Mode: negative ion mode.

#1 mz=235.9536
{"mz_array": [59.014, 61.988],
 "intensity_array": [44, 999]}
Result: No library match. Tentative formulas, best first: C5H3ClN3O4S- (85% of fragment height). Retention time: 506 s. Energy setting: 35.

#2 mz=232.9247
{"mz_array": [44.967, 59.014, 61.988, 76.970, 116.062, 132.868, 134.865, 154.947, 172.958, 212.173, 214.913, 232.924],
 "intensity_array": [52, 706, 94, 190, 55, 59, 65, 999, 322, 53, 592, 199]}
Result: Reads as inorganic or metal-containing ion. Retention time: 505 s. Energy setting: 35.

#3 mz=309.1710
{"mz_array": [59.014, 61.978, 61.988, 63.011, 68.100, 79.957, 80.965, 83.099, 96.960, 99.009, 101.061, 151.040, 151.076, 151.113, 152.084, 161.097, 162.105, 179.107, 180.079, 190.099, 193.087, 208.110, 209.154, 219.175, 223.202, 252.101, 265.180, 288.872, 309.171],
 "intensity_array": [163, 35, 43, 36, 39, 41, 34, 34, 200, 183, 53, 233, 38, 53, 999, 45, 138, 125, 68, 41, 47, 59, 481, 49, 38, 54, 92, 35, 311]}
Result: Main product ions: 209.154 C13H21O2-, 151.040 C8H7O3-, 99.009 C4H3O3-. Likely formula C17H26O5 ([M-H]-, ion C17H25O5-). Retention time: 361 s. Energy setting: 35.

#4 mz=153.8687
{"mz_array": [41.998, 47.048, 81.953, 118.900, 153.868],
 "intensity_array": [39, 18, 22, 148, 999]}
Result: Reads as inorganic or metal-containing ion. Retention time: 537 s. Energy setting: 35.

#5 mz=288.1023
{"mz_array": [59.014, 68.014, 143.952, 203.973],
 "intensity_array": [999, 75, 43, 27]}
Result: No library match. Tentative formulas, best first: C11H18N3O4S- (83% of fragment height). Top candidate: [M-H]- of C11H19N3O4S. Assuming C11H18N3O4S-: fragment formulas: 68.014 C3H2NO-, 59.014 C2H3O2-. The spectrum may be mixed. Retention time: 461 s. Energy setting: 35.

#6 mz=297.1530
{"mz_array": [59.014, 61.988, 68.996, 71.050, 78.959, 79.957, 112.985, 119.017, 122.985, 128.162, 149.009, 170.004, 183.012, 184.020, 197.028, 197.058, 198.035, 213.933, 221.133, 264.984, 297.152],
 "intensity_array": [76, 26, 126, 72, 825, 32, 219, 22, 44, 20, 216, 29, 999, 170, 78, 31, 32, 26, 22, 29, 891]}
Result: Main product ions: 197.028 C9H9O3S-, 183.012 C8H7O3S-. Likely formula C16H26O3S ([M-H]-, ion C16H25O3S-). Retention time: 243 s. Energy setting: 35.

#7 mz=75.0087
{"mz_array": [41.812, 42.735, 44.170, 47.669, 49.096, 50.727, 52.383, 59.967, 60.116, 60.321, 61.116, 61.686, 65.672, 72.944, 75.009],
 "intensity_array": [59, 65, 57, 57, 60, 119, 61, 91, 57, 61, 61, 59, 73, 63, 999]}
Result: Best ion formula, uncertain: C2H3O3-. A better scan would help confirm this. Retention time: 128 s. Energy setting: 35.

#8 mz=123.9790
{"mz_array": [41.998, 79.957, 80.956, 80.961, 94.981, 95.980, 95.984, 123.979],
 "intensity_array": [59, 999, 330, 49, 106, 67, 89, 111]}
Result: Likely formula C2H4O4S ([M-H]-, ion C2H3O4S-). What was isolated is the M+1 isotope of that ion. The spectrum may be mixed. Retention time: 337 s. Energy setting: 35.

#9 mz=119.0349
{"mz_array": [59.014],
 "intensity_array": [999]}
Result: Composition C4H7O4-; not identified further. Another ion of the same compound would help confirm this. The spectrum may be mixed. Retention time: 180 s. Energy setting: 35.

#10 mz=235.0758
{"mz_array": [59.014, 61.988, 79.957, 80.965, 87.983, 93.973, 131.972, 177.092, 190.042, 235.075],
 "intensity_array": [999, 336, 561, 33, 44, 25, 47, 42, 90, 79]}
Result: Best ion formula, uncertain: C8H15N2O4S-. The spectrum may be mixed. Retention time: 481 s. Energy setting: 35.

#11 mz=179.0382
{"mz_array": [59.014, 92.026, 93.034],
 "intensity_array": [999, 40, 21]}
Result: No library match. Tentative formulas, best first: C6H11O4S- (93% of fragment height). Top candidate: [M-H]- of C6H12O4S. Low-mass fragments fit 59.014 C2H3O2-. Retention time: 133 s. Energy setting: 35.

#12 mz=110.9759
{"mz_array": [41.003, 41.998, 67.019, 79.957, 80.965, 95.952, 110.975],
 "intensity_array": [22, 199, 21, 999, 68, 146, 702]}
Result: Likely Methyl bisulfate, COS(=O)(=O)O (CH4O4S, [M-H]-). Likely class: Organic sulfuric acids and derivatives. Retention time: 93 s. Energy setting: 35.
Possible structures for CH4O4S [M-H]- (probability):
- Methyl bisulfate, COS(=O)(=O)O: 0.80
- not listed: 0.20

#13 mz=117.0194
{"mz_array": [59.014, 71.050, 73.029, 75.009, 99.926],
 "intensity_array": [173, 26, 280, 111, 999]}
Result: Assigned ions: 75.009 C2H3O3-, 73.029 C3H5O2-, 59.014 C2H3O2-. Composition C4H5O4-; not identified further. The spectrum may be mixed. Retention time: 530 s. Energy setting: 35.

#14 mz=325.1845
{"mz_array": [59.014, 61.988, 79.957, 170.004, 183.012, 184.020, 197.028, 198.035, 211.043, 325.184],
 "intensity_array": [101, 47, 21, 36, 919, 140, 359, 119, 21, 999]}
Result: Tentatively 4-dodecan-6-ylbenzenesulfonic acid, CCCCCCC(CCCCC)c1ccc(S(=O)(=O)O)cc1 or a related isomer (C18H30O3S, [M-H]-). Likely class: Benzene and substituted derivatives. Retention time: 416 s. Energy setting: 35.
Possible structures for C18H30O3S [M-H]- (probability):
- 4-dodecan-3-ylbenzenesulfonic acid, CCCCCCCCCC(CC)c1ccc(S(=O)(=O)O)cc1: 0.30
- 4-dodecan-2-ylbenzenesulfonic acid, CCCCCCCCCCC(C)c1ccc(S(=O)(=O)O)cc1: 0.09
- 4-dodecan-6-ylbenzenesulfonic acid, CCCCCCC(CCCCC)c1ccc(S(=O)(=O)O)cc1: 0.03
- 4-(4,6,8-trimethylnonan-3-yl)benzenesulfonic acid, CCC(c1ccc(S(=O)(=O)O)cc1)C(C)CC(C)CC(C)C: 0.03
- not listed: 0.55

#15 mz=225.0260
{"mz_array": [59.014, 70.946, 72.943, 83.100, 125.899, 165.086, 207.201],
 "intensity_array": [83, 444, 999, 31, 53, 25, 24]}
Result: Reads as inorganic or metal-containing ion. Retention time: 534 s. Energy setting: 35.

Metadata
Organism or sample type: Homo sapiens
MS platform: Thermo Orbitrap Fusion Lumos Tribrid
Preparation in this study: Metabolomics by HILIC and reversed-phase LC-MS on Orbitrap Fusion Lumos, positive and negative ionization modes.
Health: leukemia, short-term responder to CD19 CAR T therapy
Material: CAR-T cells
Treatment: untreated control
Method: HILIC negative mode
Data set: Immunometabolism determinants of enhanced antileukemic activity upon rapamycin mediated mTOR inhibition in CAR-T cells of short-term responder leukemia patients receiving CD19 CAR T cell therapy
